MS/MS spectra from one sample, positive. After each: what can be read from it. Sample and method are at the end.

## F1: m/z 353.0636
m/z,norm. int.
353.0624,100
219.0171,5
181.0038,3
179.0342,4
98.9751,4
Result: The ion is C14H18KO8+. This ion alone may not settle the call.

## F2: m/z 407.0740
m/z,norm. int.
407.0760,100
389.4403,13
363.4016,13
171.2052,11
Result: The ion is C17H20KO9+. This ion alone may not settle the call.

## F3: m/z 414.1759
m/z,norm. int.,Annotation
229.8386,3,
177.0549,100,C10H9O3+
145.0291,16,C9H5O2+
60.9436,3,
Result: Ion formula probably C19H28NO9+. (p = 0.89).

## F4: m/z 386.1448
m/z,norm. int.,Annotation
312.0521,1,
271.7121,2,
177.0548,100,C10H9O3+
145.0286,28,C9H5O2+
117.0335,3,
70.9255,1,
54.0440,2,
Result: [M+NH4]+ of C17H20O9; a weak lead is 3-O-Feruloylquinic acid, COc1cc(C=CC(=O)OC2CC(O)(C(=O)O)CC(O)C2O)ccc1O or something close to it. (p = 0.63).
Ranked candidates for C17H20O9 [M+NH4]+: 3-O-Feruloylquinic acid, COc1cc(C=CC(=O)OC2CC(O)(C(=O)O)CC(O)C2O)ccc1O (38%); 4-Feruloylquinic acid, COc1cc(C=CC(=O)OC2C(O)CC(O)(C(=O)O)CC2O)ccc1O (16%); COc1cc(C=CC(=O)OC2CC(O)(OC=O)CC(O)C2O)ccc1O (5%); Methyl chlorogenate, COC(=O)C1(O)CC(O)C(O)C(OC(=O)C=Cc2ccc(O)c(O)c2)C1 (5%); COC(=O)C1OCC(OC(=O)C=Cc2ccc(O)c(OC)c2)C(O)C1O (5%); other (31%)

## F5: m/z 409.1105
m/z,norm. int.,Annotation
409.1102,100,precursor
345.3145,3,
247.0575,7,C11H12NaO5+
185.0422,17,C6H10NaO5+
74.8972,3,
Result: C17H22NaO10+; most likely C17H22O10 as [M+Na]+. No structure assigned. (p = 0.78).

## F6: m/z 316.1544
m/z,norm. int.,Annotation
316.1544,48,precursor
299.1276,9,C18H19O4+ (loss of NH3)
267.1019,3,
239.1061,1,
207.0813,2,
178.0863,100,C10H12NO2+
175.0755,14,C11H11O2+
163.0629,1,
151.0750,2,
143.0492,11,C10H7O+
137.0598,23,C8H9O2+
Result: [M+H]+ of C18H21NO4; a weak lead is Norreticuline, COc1ccc(CC2NCCc3cc(OC)c(O)cc32)cc1O or something close to it. (p = 0.51).
Ranked candidates for C18H21NO4 [M+H]+: Norreticuline, COc1ccc(CC2NCCc3cc(OC)c(O)cc32)cc1O (34%); COc1ccc(CC2CNCc3c2ccc(OC)c3O)cc1O (4%); nororientaline, COc1cc(CC2NCCc3cc(OC)c(O)cc32)ccc1O (4%); Norprotosinomenine, COc1ccc(CC2NCCc3cc(O)c(OC)cc32)cc1O (4%); other (54%)

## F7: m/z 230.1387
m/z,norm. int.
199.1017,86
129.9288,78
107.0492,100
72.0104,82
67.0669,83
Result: Ion formula probably C11H20NO4+. Much of the strong signal is not assigned to this ion.

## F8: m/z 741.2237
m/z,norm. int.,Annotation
595.1666,1,
433.1128,37,C21H21O10+
287.0548,100,C15H11O6+
129.0547,3,
85.0290,13,C4H5O2+
71.0499,8,C4H7O+
Result: [M+H]+ of C33H40O19; a weak lead is CC1OC(Oc2c(-c3ccc(O)cc3)oc3cc(OC4OC(CO)C(O)C(O)C4OC4OC(C)C(O)C(O)C4O)cc(O)c3c2=O)C(O)C(O)C1O or something close to it. Class: Flavonoids. (p = 0.53).
Ranked candidates for C33H40O19 [M+H]+: CC1OC(Oc2cc(O)c3c(=O)c(OC4OC(C)C(O)C(O)C4OC4OC(CO)C(O)C(O)C4O)c(-c4ccc(O)cc4)oc3c2)C(O)C(O)C1O (13%); CC1OC(Oc2cc(O)c3c(=O)c(OC4OC(C)C(OC5OC(CO)C(O)C(O)C5O)C(O)C4O)c(-c4ccc(O)cc4)oc3c2)C(O)C(O)C1O (13%); Kaempferol-3-Glucoside-2''-Rhamnoside-7-Rhamnoside, CC1OC(Oc2cc(O)c3c(=O)c(OC4OC(CO)C(O)C(O)C4OC4OC(C)C(O)C(O)C4O)c(-c4ccc(O)cc4)oc3c2)C(O)C(O)C1O (8%); CC1OC(Oc2c(-c3ccc(O)cc3)oc3cc(OC4OC(CO)C(O)C(O)C4OC4OC(C)C(O)C(O)C4O)cc(O)c3c2=O)C(O)C(O)C1O (8%); other (58%)

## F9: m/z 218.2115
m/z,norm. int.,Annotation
218.2114,100,precursor
200.2006,7,C12H26NO+ (loss of H2O)
174.1852,1,C10H24NO+ (loss of C2H4O)
148.8271,1,
106.0866,5,C4H12NO2+
102.0917,3,C5H12NO+
88.0762,9,C4H10NO+
71.0862,2,C5H11+
70.0660,5,C4H8N+
57.0707,2,C4H9+
Result: Tentatively 2-[2-hydroxyethyl(octyl)amino]ethanol, CCCCCCCCN(CCO)CCO (C12H27NO2, [M+H]+). Class: Organonitrogen compounds. (p = 0.60).
Ranked candidates: 2-[2-hydroxyethyl(octyl)amino]ethanol, CCCCCCCCN(CCO)CCO as [M+H]+ (60%); Dodecanoic acid, CCCCCCCCCCCC(=O)O as [M+NH4]+ (7%); other (33%)

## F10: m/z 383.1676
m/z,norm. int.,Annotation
383.1678,100,precursor
222.7447,1,
221.1149,15,C11H18NaO3+
185.0417,2,C6H10NaO5+
173.9806,1,
136.1412,1,
74.1026,1,
Result: C17H28NaO8+; most likely C17H28O8 as [M+Na]+. No structure assigned. (p = 0.83).

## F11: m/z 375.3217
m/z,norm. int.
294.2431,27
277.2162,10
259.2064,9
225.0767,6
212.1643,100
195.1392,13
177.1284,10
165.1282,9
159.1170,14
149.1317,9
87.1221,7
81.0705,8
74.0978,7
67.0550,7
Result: Small ions: 165.1282 C11H17O+, 159.1170 C12H15+.

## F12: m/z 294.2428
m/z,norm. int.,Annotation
294.2425,48,precursor
277.2151,100,
259.2054,45,C18H27O+ (loss of H2O + NH3)
182.1534,43,C11H20NO+
165.1269,42,C11H17O+
161.1327,36,C12H17+
147.1161,37,
121.1016,40,C9H13+
113.0965,42,C7H13O+
107.0859,30,C8H11+
99.0810,38,C6H11O+
85.1016,48,C6H13+
81.0705,36,C6H9+
71.0862,46,C5H11+
Result: The ion is C18H32NO2+. (p = 1.00).

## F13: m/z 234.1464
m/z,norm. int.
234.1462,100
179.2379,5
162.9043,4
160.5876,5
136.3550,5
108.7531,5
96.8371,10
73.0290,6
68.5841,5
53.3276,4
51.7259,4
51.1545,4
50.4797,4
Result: The ion is C12H21NNaO2+. This ion alone may not settle the call.

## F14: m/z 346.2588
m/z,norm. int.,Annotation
275.2008,100,C18H27O2+ (loss of H9NO3)
195.1381,47,
173.1180,80,C9H17O3+
159.1163,25,C12H15+
155.1069,59,C9H15O2+
133.1012,25,C10H13+
109.1010,41,C8H13+
83.0860,35,C6H11+
81.0705,36,C6H9+
74.0940,25,
70.0275,21,
67.0550,44,C5H7+
Result: A weak lead: FA 18:2;O3, C18H32O5, [M+NH4]+. (p = 0.57).

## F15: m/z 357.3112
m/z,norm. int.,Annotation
294.2433,66,C18H32NO2+ (loss of C2H9NO)
172.1329,100,C9H18NO2+
170.1179,58,C9H16NO2+
109.1016,39,C8H13+
81.0703,30,C6H9+
72.9420,49,
67.0549,28,C5H7+
Result: The ion is C20H41N2O3+. (p = 0.98).

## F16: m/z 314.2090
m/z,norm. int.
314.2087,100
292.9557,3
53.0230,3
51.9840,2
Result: The ion is C18H29NNaO2+. This ion alone may not settle the call.

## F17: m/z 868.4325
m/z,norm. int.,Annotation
483.3468,100,C31H47O4+
437.3406,65,
377.3202,27,C28H41+
245.1539,22,C16H21O2+
233.1532,21,C15H21O2+
205.1944,25,
203.1802,28,C15H23+
191.1794,64,C14H23+
187.1481,30,C14H19+
185.1327,30,C14H17+
173.1322,29,C13H17+
149.1327,20,C11H17+
109.1016,21,C8H13+
95.0859,28,C7H11+
Result: Ion formula probably C43H66NO17+. (p = 0.56).

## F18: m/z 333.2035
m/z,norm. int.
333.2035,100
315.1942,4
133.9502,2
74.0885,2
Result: Ion formula probably C18H30NaO4+.

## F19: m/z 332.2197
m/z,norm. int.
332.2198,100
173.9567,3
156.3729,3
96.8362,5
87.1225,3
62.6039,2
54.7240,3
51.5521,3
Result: The ion is C18H31NNaO3+. This ion alone may not settle the call.

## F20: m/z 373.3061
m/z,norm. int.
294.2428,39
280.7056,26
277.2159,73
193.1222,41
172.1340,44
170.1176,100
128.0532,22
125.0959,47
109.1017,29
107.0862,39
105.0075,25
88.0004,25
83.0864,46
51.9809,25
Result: Small ions: 172.1340 C9H18NO2+, 170.1176 C9H16NO2+, 109.1017 C8H13+, 107.0862 C8H11+.

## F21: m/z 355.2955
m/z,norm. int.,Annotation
349.1859,14,
310.2378,31,C18H32NO3+ (loss of C2H7N)
297.2897,14,C18H37N2O+ (loss of C2H2O2)
293.2112,19,
292.2286,68,C18H30NO2+ (loss of C2H9NO)
275.2006,42,
257.1902,20,
201.9287,13,
125.0962,100,C8H13O+
81.0701,16,C6H9+
55.0187,39,C3H3O+
Result: Ion formula probably C20H39N2O3+. (p = 0.78).

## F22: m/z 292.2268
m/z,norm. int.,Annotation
292.2263,71,precursor
275.2005,51,C18H27O2+ (loss of NH3)
257.1899,25,C18H25O+ (loss of H2O + NH3)
170.1176,100,C9H16NO2+
149.0958,30,C10H13O+
125.0962,33,C8H13O+
121.1013,24,C9H13+
119.0857,25,C9H11+
109.1015,23,C8H13+
107.0859,59,C8H11+
97.1016,38,C7H13+
93.0706,29,C7H9+
79.0550,40,C6H7+
55.0550,28,C4H7+
Result: A weak lead: FA 18:4;O amide, C18H29NO2, [M+H]+. (p = 0.65).

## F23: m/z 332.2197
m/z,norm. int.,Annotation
332.2193,100,precursor
314.2090,28,C18H29NNaO2+ (loss of H2O)
194.1155,10,C9H17NNaO2+
139.8221,2,
74.0982,3,
Result: Ion formula probably C18H31NNaO3+. (p = 0.90).

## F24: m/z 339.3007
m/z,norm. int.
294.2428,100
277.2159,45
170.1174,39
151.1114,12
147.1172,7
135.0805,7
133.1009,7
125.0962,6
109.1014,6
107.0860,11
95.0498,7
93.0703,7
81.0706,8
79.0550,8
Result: Neutral losses: C2H7N to 294.2428. Small ions: 147.1172 C11H15+, 135.0805 C9H11O+, 125.0962 C8H13O+, 109.1014 C8H13+, 107.0860 C8H11+, 95.0498 C6H7O+, 93.0703 C7H9+.

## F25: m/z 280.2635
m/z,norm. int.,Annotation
280.2638,87,precursor
263.2372,86,C18H31O+ (loss of NH3)
245.2261,83,C18H29+ (loss of H2O + NH3)
150.0268,80,
149.0235,81,
109.1016,71,C8H13+
97.1017,43,C7H13+
95.0860,98,C7H11+
83.0862,58,C6H11+
81.0706,100,C6H9+
69.0707,68,C5H9+
67.0551,67,C5H7+
57.0708,62,C4H9+
55.0552,42,C4H7+
Result: A weak lead: FA 18:2 amide, C18H33NO, [M+H]+. (p = 0.66).

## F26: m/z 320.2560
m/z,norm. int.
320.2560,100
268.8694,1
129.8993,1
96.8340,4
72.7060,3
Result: The ion is C18H35NNaO2+. This ion alone may not settle the call.

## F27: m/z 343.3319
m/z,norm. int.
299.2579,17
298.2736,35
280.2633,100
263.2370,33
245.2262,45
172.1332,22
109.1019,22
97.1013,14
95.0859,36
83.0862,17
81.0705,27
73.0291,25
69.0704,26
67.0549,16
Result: Neutral losses: C2H7N to 298.2736. Small ions: 172.1332 C9H18NO2+, 109.1019 C8H13+, 97.1013 C7H13+, 95.0859 C7H11+, 81.0705 C6H9+, 69.0704 C5H9+. Ranked ion formulas (unconfirmed): C20H43N2O2+, score 0.40.

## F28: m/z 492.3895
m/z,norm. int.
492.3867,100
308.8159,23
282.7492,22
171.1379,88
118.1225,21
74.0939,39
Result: Small ions: 171.1379 C10H19O2+, 118.1225 C6H16NO+.

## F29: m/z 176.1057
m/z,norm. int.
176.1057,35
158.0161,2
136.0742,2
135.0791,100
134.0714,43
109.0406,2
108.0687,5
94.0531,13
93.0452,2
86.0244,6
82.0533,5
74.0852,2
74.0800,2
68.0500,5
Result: Small ions: 134.0714 C7H8N3+, 68.0500 C4H6N+.

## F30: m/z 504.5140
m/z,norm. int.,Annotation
504.5137,100,precursor
266.2843,84,C18H36N+
256.2629,10,
109.1016,18,C8H13+
97.1016,16,C7H13+
95.0861,29,C7H11+
83.0863,21,C6H11+
81.0705,23,C6H9+
71.0862,8,C5H11+
69.0707,22,C5H9+
67.0550,17,C5H7+
57.0707,15,C4H9+
56.0572,5,
55.0550,15,C4H7+
Result: [M+H]+ of C34H65NO; a weak lead is N-[(9Z,12Z)-octadeca-9,12-dienyl]hexadecanamide, CCCCCC=CCC=CCCCCCCCCNC(=O)CCCCCCCCCCCCCCC or something close to it. (p = 0.54).
Ranked candidates: N-[(9Z,12Z)-octadeca-9,12-dienyl]hexadecanamide, CCCCCC=CCC=CCCCCCCCCNC(=O)CCCCCCCCCCCCCCC as [M+H]+ (54%); N-[(Z)-18-hydroxyoctadec-9-enyl]hexadecanamide, CCCCCCCCCCCCCCCC(=O)NCCCCCCCCC=CCCCCCCCCO as [M+H-H2O]+ (5%); N-[(E,2S,3R)-3-hydroxyoctadec-4-en-2-yl]hexadecanamide, CCCCCCCCCCCCCC=CC(O)C(C)NC(=O)CCCCCCCCCCCCCCC as [M+H-H2O]+ (4%); other (37%)

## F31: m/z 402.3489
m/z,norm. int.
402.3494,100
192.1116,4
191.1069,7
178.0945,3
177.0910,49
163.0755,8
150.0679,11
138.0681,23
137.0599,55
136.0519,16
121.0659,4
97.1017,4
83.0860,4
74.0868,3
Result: Small ions: 137.0599 C8H9O2+, 97.1017 C7H13+, 83.0860 C6H11+.
